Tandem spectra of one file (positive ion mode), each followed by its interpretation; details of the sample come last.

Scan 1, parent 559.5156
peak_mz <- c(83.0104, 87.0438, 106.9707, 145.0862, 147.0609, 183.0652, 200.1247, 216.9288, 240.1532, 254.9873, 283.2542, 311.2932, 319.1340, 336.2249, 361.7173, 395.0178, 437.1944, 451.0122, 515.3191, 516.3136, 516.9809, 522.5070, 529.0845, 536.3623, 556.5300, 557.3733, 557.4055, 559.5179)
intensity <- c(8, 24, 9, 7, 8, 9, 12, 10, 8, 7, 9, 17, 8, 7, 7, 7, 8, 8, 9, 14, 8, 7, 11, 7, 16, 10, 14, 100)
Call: Tentative composition C34H68N2NaO2+. Another ion of the same compound would help confirm this. Eluted at 621 s.

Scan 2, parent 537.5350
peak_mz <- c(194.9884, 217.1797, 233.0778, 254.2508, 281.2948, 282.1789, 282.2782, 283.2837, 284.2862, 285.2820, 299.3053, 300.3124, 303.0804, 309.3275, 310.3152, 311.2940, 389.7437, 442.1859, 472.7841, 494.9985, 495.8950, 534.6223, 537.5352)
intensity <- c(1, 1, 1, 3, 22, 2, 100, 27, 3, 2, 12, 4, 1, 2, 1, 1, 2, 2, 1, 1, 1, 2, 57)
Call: Tentatively N-[2-(hexadecanoylamino)ethyl]hexadecanamide, CCCCCCCCCCCCCCCC(=O)NCCNC(=O)CCCCCCCCCCCCCCC or a related isomer (C34H68N2O2, [M+H]+). Likely class: Fatty Acyls. Eluted at 624 s.
Peak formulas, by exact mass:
- 537.5352 = C34H69N2O2+ precursor
- 299.3053 = C18H39N2O+
- 282.2782 = C18H36NO+
- 281.2948 = C18H37N2+
Ranked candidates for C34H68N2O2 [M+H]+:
- N-[2-(hexadecanoylamino)ethyl]hexadecanamide, CCCCCCCCCCCCCCCC(=O)NCCNC(=O)CCCCCCCCCCCCCCC 0.67
- not listed 0.33

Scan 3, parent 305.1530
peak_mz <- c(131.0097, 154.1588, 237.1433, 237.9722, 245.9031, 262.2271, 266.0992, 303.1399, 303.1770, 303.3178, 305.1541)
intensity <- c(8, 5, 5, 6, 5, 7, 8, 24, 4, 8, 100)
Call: Tentative composition C16H22ClN4+. A better scan would help confirm this. Eluted at 625 s.

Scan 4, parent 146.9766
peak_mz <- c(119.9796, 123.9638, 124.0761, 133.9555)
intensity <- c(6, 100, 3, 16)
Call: Reads as inorganic or metal-containing ion. Eluted at 629 s.

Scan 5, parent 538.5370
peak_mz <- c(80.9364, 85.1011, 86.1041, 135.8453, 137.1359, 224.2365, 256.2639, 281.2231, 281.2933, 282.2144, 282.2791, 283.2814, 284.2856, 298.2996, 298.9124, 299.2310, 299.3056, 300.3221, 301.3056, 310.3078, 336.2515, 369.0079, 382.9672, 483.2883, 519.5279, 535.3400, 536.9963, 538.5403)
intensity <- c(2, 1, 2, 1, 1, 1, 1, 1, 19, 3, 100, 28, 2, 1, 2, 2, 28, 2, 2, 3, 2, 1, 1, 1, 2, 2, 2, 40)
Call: Tentatively N-[2-(hexadecanoylamino)ethyl]hexadecanamide, CCCCCCCCCCCCCCCC(=O)NCCNC(=O)CCCCCCCCCCCCCCC or a related isomer (C34H68N2O2, [M+H]+). Likely class: Fatty Acyls. The selected precursor is its M+1 isotope peak. Eluted at 630 s.

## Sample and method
Mass spectrometer: maXis
Study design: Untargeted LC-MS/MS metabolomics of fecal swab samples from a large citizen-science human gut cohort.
Sample: run type: blank
Title: AmericanGut3K dataset
